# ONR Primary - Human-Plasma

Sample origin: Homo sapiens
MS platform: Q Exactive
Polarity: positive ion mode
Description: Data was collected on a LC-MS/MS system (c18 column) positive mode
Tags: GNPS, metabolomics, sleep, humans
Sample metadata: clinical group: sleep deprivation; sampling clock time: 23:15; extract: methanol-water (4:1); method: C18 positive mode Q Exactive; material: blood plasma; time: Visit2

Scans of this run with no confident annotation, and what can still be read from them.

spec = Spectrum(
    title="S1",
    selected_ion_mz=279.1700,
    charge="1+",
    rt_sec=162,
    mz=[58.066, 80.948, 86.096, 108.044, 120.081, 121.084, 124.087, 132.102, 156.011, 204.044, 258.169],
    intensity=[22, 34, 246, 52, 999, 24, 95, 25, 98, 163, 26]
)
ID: Tentatively H-Leu-Phe-OH, CC(C)CC(N)C(=O)NC(Cc1ccccc1)C(=O)O or a related isomer (C15H22N2O3, [M+H]+). Estimated probability 0.63.
Chance of each structure for C15H22N2O3 [M+H]+: H-Leu-Phe-OH, CC(C)CC(N)C(=O)NC(Cc1ccccc1)C(=O)O, p=0.10; H-Phe-Leu-OH, CC(C)CC(NC(=O)C(N)Cc1ccccc1)C(=O)O, p=0.06; H-Ile-Phe, CCC(C)C(N)C(=O)NC(Cc1ccccc1)C(=O)O, p=0.05; other, p=0.79
Peaks: 86.096 C5H12N+; 108.044 C6H6NO+; 120.081 C8H10N+

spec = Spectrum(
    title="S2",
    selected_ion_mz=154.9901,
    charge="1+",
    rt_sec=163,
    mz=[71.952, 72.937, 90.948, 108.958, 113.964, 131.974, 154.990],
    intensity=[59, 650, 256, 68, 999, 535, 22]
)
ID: Reads as inorganic or metal-containing ion. Estimated probability 0.80.

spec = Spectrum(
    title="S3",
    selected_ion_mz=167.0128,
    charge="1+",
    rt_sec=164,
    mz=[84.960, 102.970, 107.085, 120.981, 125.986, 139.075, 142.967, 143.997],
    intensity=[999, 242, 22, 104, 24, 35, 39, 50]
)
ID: Reads as inorganic or metal-containing ion. Estimated probability 0.80.

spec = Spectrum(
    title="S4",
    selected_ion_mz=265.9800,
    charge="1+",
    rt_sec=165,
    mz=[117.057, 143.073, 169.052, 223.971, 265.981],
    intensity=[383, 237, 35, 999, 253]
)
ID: Likely formula C11H8BrNO2 ([M+H]+, ion C11H9BrNO2+). Estimated probability 0.73.
Peaks: 117.057 C8H7N+•; 143.073 C10H9N+•; 223.971 C9H7BrNO+ (loss of C2H2O); 265.981 C11H9BrNO2+ precursor

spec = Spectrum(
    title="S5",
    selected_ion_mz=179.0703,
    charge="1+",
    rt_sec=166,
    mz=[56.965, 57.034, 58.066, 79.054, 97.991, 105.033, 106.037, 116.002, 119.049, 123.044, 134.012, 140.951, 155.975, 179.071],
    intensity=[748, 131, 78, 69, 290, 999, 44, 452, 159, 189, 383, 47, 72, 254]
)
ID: Ion formula probably C10H11O3+. The call may need more than this one scan.

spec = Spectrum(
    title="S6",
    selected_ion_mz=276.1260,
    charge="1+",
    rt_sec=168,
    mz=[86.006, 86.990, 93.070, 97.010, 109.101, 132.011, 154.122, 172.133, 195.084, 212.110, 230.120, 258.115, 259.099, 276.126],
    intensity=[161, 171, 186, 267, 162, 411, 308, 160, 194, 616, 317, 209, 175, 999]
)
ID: [M+H]+ of C12H21NO4S; best candidate, uncertain: 2-(7-carboxyheptyl)-1,3-thiazolidine-4-carboxylic acid, O=C(O)CCCCCCCC1NC(C(=O)O)CS1. Estimated probability 0.67.
Chance of each structure for C12H21NO4S [M+H]+: 2-(7-carboxyheptyl)-1,3-thiazolidine-4-carboxylic acid, O=C(O)CCCCCCCC1NC(C(=O)O)CS1, p=0.67; other, p=0.33
Peaks: 86.006 C3H4NS+; 86.990 C3H3OS+; 93.070 C7H9+; 97.010 C5H5S+; 109.101 C8H13+; 132.011 C4H6NO2S+; 154.122 C9H16NO+; 172.133 C9H18NO2+; 195.084 C11H15OS+ (loss of CH7NO3); 212.110 C11H18NOS+ (loss of CH2O2 + H2O); 230.120 C11H20NO2S+ (loss of CH2O2); 258.115 C12H20NO3S+ (loss of H2O); 259.099 C12H19O4S+ (loss of NH3); 276.126 C12H22NO4S+ precursor

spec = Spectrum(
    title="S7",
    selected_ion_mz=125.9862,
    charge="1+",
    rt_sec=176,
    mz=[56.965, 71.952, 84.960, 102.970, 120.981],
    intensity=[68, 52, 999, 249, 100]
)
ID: Probably not a sample metabolite as such: calcium adduct ion, CaC3H4NO2+. Estimated probability 0.65.

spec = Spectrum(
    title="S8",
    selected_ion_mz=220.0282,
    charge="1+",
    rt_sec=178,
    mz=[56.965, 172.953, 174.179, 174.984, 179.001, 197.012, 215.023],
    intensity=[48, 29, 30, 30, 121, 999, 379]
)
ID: Reads as metal adduct ion. Estimated probability 0.87.

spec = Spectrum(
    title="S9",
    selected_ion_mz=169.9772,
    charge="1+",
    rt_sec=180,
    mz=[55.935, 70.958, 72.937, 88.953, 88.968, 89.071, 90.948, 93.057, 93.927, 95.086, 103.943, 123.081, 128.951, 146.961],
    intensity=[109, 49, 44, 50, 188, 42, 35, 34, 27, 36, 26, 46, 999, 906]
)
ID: Reads as inorganic or metal-containing ion. Estimated probability 0.80.

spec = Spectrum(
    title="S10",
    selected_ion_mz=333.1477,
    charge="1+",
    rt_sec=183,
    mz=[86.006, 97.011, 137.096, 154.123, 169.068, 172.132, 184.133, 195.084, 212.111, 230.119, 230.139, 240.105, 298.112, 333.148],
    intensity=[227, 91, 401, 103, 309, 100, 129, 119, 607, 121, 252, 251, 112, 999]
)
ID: Likely formula C14H24N2O5S ([M+H]+, ion C14H25N2O5S+). Estimated probability 0.88.
Chance of each structure for C14H24N2O5S [M+H]+: O=C(O)CCCCCCCC1NC(C(=O)NCC(=O)O)CS1 (in silico), p=0.17; other, p=0.83
Peaks: 86.006 C3H4NS+; 97.011 C5H5S+; 137.096 C9H13O+; 154.123 C9H16NO+; 169.068 C9H13OS+; 172.132 C9H18NO2+; 184.133 C10H18NO2+; 195.084 C11H15OS+; 212.111 C11H18NOS+; 230.139 C11H20NO4+; 240.105 C12H18NO2S+ (loss of C2H7NO3); 333.148 C14H25N2O5S+ precursor

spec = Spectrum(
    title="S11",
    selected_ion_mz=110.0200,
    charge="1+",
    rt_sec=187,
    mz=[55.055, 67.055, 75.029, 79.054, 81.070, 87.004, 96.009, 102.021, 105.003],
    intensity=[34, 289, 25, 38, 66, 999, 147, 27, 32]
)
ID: No annotation.

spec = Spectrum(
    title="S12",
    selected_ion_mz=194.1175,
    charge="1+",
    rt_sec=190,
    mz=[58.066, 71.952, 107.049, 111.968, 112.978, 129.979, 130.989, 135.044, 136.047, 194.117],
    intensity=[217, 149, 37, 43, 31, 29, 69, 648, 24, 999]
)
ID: Likely formula C11H16NO2 ([M]+, ion C11H16NO2+). Estimated probability 0.81.
Chance of each structure for C11H16NO2 [M]+: (4-carboxyphenyl)methyl-trimethylazanium, C[N+](C)(C)Cc1ccc(C(=O)O)cc1, p=0.48; (3-carboxyphenyl)methyl-trimethylazanium, C[N+](C)(C)Cc1cccc(C(=O)O)c1, p=0.03; other, p=0.49
Peaks: 58.066 C3H8N+; 107.049 C7H7O+ (loss of C4H9NO); 135.044 C8H7O2+ (loss of C3H9N); 194.117 C11H16NO2+ precursor

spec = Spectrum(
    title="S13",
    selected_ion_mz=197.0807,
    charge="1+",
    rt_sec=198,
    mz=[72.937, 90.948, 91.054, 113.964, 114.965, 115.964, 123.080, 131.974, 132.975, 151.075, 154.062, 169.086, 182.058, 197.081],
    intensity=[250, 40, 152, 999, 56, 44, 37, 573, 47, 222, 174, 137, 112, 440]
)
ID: Likely formula C10H12O4 ([M+H]+, ion C10H13O4+). Some main peaks are unassigned, so the spectrum may be mixed.

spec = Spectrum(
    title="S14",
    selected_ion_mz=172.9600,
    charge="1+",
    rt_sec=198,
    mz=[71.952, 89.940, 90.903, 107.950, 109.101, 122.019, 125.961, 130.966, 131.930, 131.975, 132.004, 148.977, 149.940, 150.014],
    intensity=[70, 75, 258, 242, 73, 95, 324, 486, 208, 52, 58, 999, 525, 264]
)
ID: Reads as inorganic or metal-containing ion. Estimated probability 0.80.

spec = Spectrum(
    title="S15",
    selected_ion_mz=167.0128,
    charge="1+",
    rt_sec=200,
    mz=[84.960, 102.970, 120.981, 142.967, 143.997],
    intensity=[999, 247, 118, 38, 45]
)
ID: Reads as inorganic or metal-containing ion. Estimated probability 0.80.

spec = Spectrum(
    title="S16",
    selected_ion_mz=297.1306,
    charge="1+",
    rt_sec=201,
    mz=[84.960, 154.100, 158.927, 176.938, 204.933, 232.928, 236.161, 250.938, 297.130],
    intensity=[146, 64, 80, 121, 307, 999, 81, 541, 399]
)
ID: Reads as inorganic or metal-containing ion. Estimated probability 0.80.

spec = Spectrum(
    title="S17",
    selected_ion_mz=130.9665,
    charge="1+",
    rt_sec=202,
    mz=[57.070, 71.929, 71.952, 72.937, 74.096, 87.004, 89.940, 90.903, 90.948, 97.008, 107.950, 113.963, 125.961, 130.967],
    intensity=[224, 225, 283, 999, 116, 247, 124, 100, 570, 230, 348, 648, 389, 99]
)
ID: Reads as inorganic or metal-containing ion. Estimated probability 0.80.

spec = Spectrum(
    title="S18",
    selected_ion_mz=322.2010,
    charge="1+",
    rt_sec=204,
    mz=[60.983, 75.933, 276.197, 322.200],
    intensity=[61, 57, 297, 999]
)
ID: Composition C18H28NO4+; not identified further.

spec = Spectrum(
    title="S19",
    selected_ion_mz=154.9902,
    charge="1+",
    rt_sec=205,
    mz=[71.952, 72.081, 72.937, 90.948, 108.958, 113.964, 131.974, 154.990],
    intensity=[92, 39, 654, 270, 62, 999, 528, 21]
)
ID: Reads as inorganic or metal-containing ion. Estimated probability 0.80.

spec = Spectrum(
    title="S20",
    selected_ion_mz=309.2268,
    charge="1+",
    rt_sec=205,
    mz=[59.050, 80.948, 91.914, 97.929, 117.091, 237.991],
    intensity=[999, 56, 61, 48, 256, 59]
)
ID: [M+H]+ of C15H32O6; best candidate, uncertain: PPG (5), CC(O)COC(C)COC(C)COC(C)COC(C)CO. Estimated probability 0.64.
Chance of each structure for C15H32O6 [M+H]+: PPG (5), CC(O)COC(C)COC(C)COC(C)COC(C)CO, p=0.64; CC(O)COCC(C)OC(C)COCC(C)OC(C)CO, p=0.05; other, p=0.31
Peaks: 59.050 C3H7O+; 117.091 C6H13O2+

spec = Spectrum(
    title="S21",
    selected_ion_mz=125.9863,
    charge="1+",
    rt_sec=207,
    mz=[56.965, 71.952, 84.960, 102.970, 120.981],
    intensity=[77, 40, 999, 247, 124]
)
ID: Probably not a sample metabolite as such: calcium adduct ion, CaC3H4NO2+. Estimated probability 0.65.

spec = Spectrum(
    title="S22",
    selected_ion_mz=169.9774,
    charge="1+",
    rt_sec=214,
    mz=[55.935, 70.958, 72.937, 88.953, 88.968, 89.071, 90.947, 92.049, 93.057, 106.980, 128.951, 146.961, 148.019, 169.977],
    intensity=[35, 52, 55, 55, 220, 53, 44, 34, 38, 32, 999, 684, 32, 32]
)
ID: Reads as inorganic or metal-containing ion. Estimated probability 0.80.

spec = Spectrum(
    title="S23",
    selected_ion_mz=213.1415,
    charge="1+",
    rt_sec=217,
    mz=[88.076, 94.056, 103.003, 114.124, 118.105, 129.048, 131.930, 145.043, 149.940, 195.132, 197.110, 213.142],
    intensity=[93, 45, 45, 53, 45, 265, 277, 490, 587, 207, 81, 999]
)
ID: Losses from the precursor: H2O to 195.132.

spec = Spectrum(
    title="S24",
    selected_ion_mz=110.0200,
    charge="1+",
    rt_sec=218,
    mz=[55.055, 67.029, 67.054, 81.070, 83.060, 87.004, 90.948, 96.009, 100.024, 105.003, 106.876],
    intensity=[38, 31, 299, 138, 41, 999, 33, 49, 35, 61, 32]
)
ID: Probably not a sample metabolite as such: magnesium adduct ion, MgC2H4N3O+. This scan alone may not settle the call. Estimated probability 0.90.

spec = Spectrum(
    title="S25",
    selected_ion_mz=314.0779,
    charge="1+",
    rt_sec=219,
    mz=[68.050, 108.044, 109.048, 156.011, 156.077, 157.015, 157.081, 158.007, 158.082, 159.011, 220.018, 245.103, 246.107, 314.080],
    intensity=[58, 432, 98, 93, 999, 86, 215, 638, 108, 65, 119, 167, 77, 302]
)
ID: Fragments with one fitting formula: 156.077 C6H10N3O2+, 108.044 C6H6NO+, 68.050 C4H6N+.

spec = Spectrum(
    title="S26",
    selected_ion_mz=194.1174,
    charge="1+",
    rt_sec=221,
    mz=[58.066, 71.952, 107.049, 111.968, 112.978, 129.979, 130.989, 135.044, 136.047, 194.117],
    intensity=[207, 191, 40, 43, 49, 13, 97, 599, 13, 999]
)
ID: Likely formula C11H16NO2 ([M]+, ion C11H16NO2+). Estimated probability 0.81.
Chance of each structure for C11H16NO2 [M]+: (4-carboxyphenyl)methyl-trimethylazanium, C[N+](C)(C)Cc1ccc(C(=O)O)cc1, p=0.48; (3-carboxyphenyl)methyl-trimethylazanium, C[N+](C)(C)Cc1cccc(C(=O)O)c1, p=0.03; other, p=0.49
Peaks: 58.066 C3H8N+; 107.049 C7H7O+ (loss of C4H9NO); 135.044 C8H7O2+ (loss of C3H9N); 194.117 C11H16NO2+ precursor

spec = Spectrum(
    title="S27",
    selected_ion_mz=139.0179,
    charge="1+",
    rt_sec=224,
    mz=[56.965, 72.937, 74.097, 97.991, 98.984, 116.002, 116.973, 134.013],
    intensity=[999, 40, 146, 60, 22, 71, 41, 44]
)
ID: Reads as inorganic or metal-containing ion. Estimated probability 0.80.

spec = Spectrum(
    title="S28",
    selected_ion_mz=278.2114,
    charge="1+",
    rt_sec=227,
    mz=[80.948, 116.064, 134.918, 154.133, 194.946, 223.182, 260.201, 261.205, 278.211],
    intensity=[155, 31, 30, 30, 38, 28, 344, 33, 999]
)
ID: Likely formula C17H27NO2 ([M+H]+, ion C17H28NO2+). This scan alone may not settle the call. Estimated probability 0.71.
Chance of each structure for C17H27NO2 [M+H]+: CC1CC(O)C23CC4CN(C)CCC4C2C(=O)CC3C1, p=0.06; CC1CC2CC(=O)C3CCCN4CCCCC23C4(O)C1, p=0.04; other, p=0.90
Peaks: 260.201 C17H26NO+ (loss of H2O); 278.211 C17H28NO2+ precursor

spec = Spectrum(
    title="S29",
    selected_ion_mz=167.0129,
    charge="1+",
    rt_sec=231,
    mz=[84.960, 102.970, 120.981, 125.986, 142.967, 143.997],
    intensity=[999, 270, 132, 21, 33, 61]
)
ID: Reads as inorganic or metal-containing ion. Estimated probability 0.80.
